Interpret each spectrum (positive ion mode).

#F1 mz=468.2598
strong (>30%): 130.086 [C6H12NO2+] 468.259 [C24H38NO8+ (precursor)]
medium (5-30%): 112.076 [C6H10NO+] 158.118 [C8H16NO2+] 384.202 [C19H30NO7+ (loss of C5H8O)]
weak (<5%): 87.045 104.071 142.087 144.102 217.123 281.138 306.141
ID: Ion formula probably C24H38NO8+. Retention 5.1 min.

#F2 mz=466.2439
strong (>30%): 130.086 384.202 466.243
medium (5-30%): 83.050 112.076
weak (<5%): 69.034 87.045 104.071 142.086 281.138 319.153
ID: Formula candidates: C24H36NO8+ (score 0.85, explains 100%); C25H40NO3S2+ (score 0.12, explains 100%). If C24H36NO8+: peaks explained: 384.202 C19H30NO7+, 83.050 C5H7O+. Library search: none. Retention 5.0 min.

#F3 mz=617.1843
strong (>30%): 201.037 [C6H10NaO6+] 617.185 [C28H34NaO14+ (precursor)]
medium (5-30%): 83.011 [C2H4NaO2+] 95.011 [C3H4NaO2+] 113.022 [C3H6NaO3+] 163.039 [C9H7O3+] 166.997 185.042 [C6H10NaO5+] 231.063 [C11H12NaO4+] 232.071 [C11H13NaO4+•] 249.074 [C11H14NaO5+] 277.861 319.080 353.931 393.115 [C17H22NaO9+] 409.111 [C17H22NaO10+] 457.062 [C18H17O14+] 457.244 557.194
ID: C28H34NaO14+; most likely C28H34O14 as [M+Na]+. No structure assigned. Retention 5.0 min.

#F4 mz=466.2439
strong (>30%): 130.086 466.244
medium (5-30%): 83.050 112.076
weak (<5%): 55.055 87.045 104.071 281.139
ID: Low-mass fragments fit 130.086 C6H12NO2+, 112.076 C6H10NO+, 83.050 C5H7O+. Formula candidates: C24H36NO8+ (score 0.84, explains 100%). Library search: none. Retention 4.9 min.

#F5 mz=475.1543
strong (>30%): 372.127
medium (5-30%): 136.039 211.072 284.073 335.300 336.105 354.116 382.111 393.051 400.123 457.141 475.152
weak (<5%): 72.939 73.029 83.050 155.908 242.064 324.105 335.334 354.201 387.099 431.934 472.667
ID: Precursor loses C2H5NO2 to 400.123. Formula candidates: C23H27N2O7S+ (score 0.24, explains 76%). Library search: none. Retention 5.1 min.

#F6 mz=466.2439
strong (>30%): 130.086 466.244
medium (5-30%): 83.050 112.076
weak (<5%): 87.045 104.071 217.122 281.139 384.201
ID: Low-mass fragments fit 130.086 C6H12NO2+, 112.076 C6H10NO+, 83.050 C5H7O+. Formula candidates: C24H36NO8+ (score 0.84, explains 100%); C25H40NO3S2+ (score 0.16, explains 100%). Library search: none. Retention 4.9 min.

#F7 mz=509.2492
strong (>30%): 156.066 [C7H10NO3+] 173.092 [C7H13N2O3+]
medium (5-30%): 83.050 [C5H7O+] 84.045 [C4H6NO+] 130.050 [C5H8NO3+] 381.201 [C19H29N2O6+] 427.208 [C20H31N2O8+ (loss of C5H6O)] 509.249 [C25H37N2O9+ (precursor)]
weak (<5%): 69.034 110.060 127.087 [C6H11N2O+] 128.071 147.077 245.118 281.138 363.179
ID: Ion formula probably C25H37N2O9+. Retention 4.9 min.

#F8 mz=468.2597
strong (>30%): 130.086 [C6H12NO2+] 468.259 [C24H38NO8+ (precursor)]
medium (5-30%): 112.076 [C6H10NO+] 144.102 [C7H14NO2+] 306.139 384.201 [C19H30NO7+ (loss of C5H8O)]
weak (<5%): 69.034 85.065 87.045 98.097 104.071 142.086 158.118 177.090 217.123 281.138 305.136
ID: Ion formula probably C24H38NO8+. Retention 5.0 min.

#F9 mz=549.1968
strong (>30%): 167.070 [C9H11O3+] 191.070 [C11H11O3+] 217.086 [C13H13O3+] 307.096 [C19H15O4+] 319.098 337.107 [C20H17O5+] 339.123 [C20H19O5+] 351.123 [C21H19O5+] 357.133 [C20H21O6+] 369.133 [C21H21O6+] 387.143 [C21H23O7+]
medium (5-30%): 85.029 [C4H5O2+] 90.943 127.040 [C6H7O3+] 145.049 [C6H9O4+] 173.059 [C11H9O2+] 175.076 [C11H11O2+] 177.055 [C10H9O3+] 193.086 [C11H13O3+] 195.065 [C10H11O4+] 203.070 [C12H11O3+] 215.071 [C13H11O3+] 259.073 279.102 [C18H15O3+] 287.071 [C19H11O3+] 289.086 [C19H13O3+] 291.100 [C19H15O3+] 304.069 305.080 309.112 [C19H17O4+] 321.112 [C20H17O4+] 322.083 327.123 [C19H19O5+] 353.140 [C21H21O5+]
weak (<5%): 66.059
ID: Tentatively COc1cc(C2Oc3c(OC)cc(C=CC=O)cc3C2COC2OC(CO)C(O)C(O)C2O)cc(OC)c1O or a related isomer (C27H32O12, [M+H]+). Class: 2-arylbenzofuran flavonoids. Retention 5.0 min.
Chance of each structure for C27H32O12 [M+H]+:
- COc1cc(C2Oc3c(OC)cc(C=CC=O)cc3C2COC2OC(CO)C(O)C(O)C2O)cc(OC)c1O 0.29
- other 0.71

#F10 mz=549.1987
strong (>30%): 167.070 [C9H11O3+] 191.070 [C11H11O3+] 217.086 [C13H13O3+] 319.097 337.107 [C20H17O5+] 339.124 [C20H19O5+] 351.122 [C21H19O5+] 357.133 [C20H21O6+] 369.133 [C21H21O6+]
medium (5-30%): 85.029 [C4H5O2+] 86.002 97.029 [C5H5O2+] 117.879 127.039 [C6H7O3+] 163.038 [C9H7O3+] 165.966 175.076 [C11H11O2+] 193.087 [C11H13O3+] 195.065 [C10H11O4+] 199.074 203.070 [C12H11O3+] 213.037 215.070 [C13H11O3+] 279.101 [C18H15O3+] 291.102 [C19H15O3+] 305.081 306.087 307.096 [C19H15O4+] 320.107 321.112 [C20H17O4+] 327.124 [C19H19O5+] 353.138 [C21H21O5+] 387.144 [C21H23O7+] 419.870 421.703
weak (<5%): 76.877
ID: Tentatively COc1cc(C2Oc3c(OC)cc(C=CC=O)cc3C2COC2OC(CO)C(O)C(O)C2O)cc(OC)c1O or a related isomer (C27H32O12, [M+H]+). Class: 2-arylbenzofuran flavonoids. Retention 5.0 min.
Chance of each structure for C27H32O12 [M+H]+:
- COc1cc(C2Oc3c(OC)cc(C=CC=O)cc3C2COC2OC(CO)C(O)C(O)C2O)cc(OC)c1O 0.29
- other 0.71

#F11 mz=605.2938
strong (>30%): 323.147 [C15H24NaO6+] 605.294 [C30H46NaO11+ (precursor)]
medium (5-30%): 305.136 [C15H22NaO5+]
weak (<5%): 55.926 78.034 163.038 211.058 213.816 268.880 273.227 437.316 481.730
ID: C30H46NaO11+; most likely C30H46O11 as [M+Na]+. No structure assigned. Retention 5.1 min.
Chance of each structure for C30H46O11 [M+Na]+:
- C=CCOCC1OC(COCC=C)(OC2OC(COCC=C)C(OCC=C)C(O)C2OCC=C)C(OCC=C)C1O 0.08
- C=CCOCC1OC(OC2(COCC=C)OC(COCC=C)C(O)C2OCC=C)C(OCC=C)C(OCC=C)C1O 0.07
- C=CCOCC1OC(OC2(COCC=C)OC(COCC=C)C(OCC=C)C2O)C(O)C(OCC=C)C1OCC=C 0.06
- C=CCOCC1OC(OC2(COCC=C)OC(COCC=C)C(OCC=C)C2O)C(OCC=C)C(O)C1OCC=C 0.05
- C=CCOCC1OC(COCC=C)(OC2OC(COCC=C)C(OCC=C)C(OCC=C)C2O)C(OCC=C)C1O 0.04
- other 0.70

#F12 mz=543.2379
strong (>30%): 83.050 [C5H7O+] 365.195
medium (5-30%): 55.055 [C4H7+] 69.034 [C4H5O+] 151.112 [C10H15O+] 179.049 [C13H7O+] 179.107 [C11H15O2+] 186.919 219.138 [C14H19O2+] 247.133 [C15H19O3+] 265.144 [C15H21O4+] 283.154 [C15H23O5+] 363.249 [C20H36NaO4+] 381.263 387.077 543.242 [C24H40NaO12+ (precursor)]
weak (<5%): 162.022
ID: Ion formula probably C24H40NaO12+. A better scan would help confirm this. Retention 5.0 min.

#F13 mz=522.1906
strong (>30%): 145.061 [C5H9N2O3+] 290.121 [C16H20NO2S+] 393.148 [C19H25N2O5S+] 522.189 [C24H32N3O8S+ (precursor)]
medium (5-30%): 83.050 [C5H7O+] 127.076 [C7H11O2+] 130.050 [C5H8NO3+] 163.059 175.078 203.049 229.068 231.083 267.080 272.111 [C16H18NOS+] 356.129 360.092 [C18H18NO5S+] 360.131 375.137 [C19H23N2O4S+] 419.160 [C24H23N2O5+] 447.158 [C22H27N2O6S+ (loss of C2H5NO2)] 504.179 [C24H30N3O7S+ (loss of H2O)]
weak (<5%): 87.045 [C4H7O2+] 99.056 [C4H7N2O+] 105.070 [C8H9+] 129.068 149.042 [C9H9S+] 151.075 [C9H11O2+] 163.038 245.831
ID: C24H32N3O8S+; most likely C24H31N3O8S as [M+H]+. No structure assigned. Class: Carboxylic acids and derivatives. Retention 5.0 min.
Chance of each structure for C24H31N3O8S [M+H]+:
- CCCC1(SCC(NC(=O)CCC(N)C(=O)O)C(=O)NCC(=O)O)C=CC2CC=CC3C(=O)OC1=C23 0.10
- other 0.90

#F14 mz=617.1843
strong (>30%): 201.037 [C6H10NaO6+] 617.184 [C28H34NaO14+ (precursor)]
medium (5-30%): 83.011 [C2H4NaO2+] 95.011 [C3H4NaO2+] 113.021 [C3H6NaO3+] 185.042 [C6H10NaO5+] 231.063 [C11H12NaO4+] 232.070 [C11H13NaO4+•] 249.073 [C11H14NaO5+] 305.062 319.078 [C14H16NaO7+] 393.116 [C17H22NaO9+] 409.111 [C17H22NaO10+]
weak (<5%): 82.039 96.018 97.027 111.005 112.013 126.029 141.016 144.003 156.039 157.047 158.019 170.966 184.035 199.058 202.045 217.047 218.055 230.055 247.058 [C11H12NaO5+] 249.097 277.069 379.100 571.251
ID: C28H34NaO14+; most likely C28H34O14 as [M+Na]+. No structure assigned. Retention 5.0 min.

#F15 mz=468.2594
strong (>30%): 130.086 [C6H12NO2+] 468.258 [C24H38NO8+ (precursor)]
medium (5-30%): 83.050 [C5H7O+] 112.076 [C6H10NO+]
weak (<5%): 55.055 87.045 283.154 384.201 386.216 450.299
ID: Ion formula probably C24H38NO8+. Retention 5.0 min.

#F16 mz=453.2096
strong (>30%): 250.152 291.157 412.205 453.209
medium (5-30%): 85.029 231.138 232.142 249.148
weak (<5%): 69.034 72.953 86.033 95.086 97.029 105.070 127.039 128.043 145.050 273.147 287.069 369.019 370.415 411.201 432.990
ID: Ion formula probably C21H34NaO9+. Retention 4.9 min.

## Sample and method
Organism or sample type: Ratibida pinnata
Mass spectrometer: Orbitrap Fusion
Study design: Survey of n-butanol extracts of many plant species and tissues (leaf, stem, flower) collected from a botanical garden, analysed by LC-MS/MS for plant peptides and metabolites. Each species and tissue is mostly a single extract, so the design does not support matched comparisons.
Setting: botanical garden, adult live plants
Material: flower
Title: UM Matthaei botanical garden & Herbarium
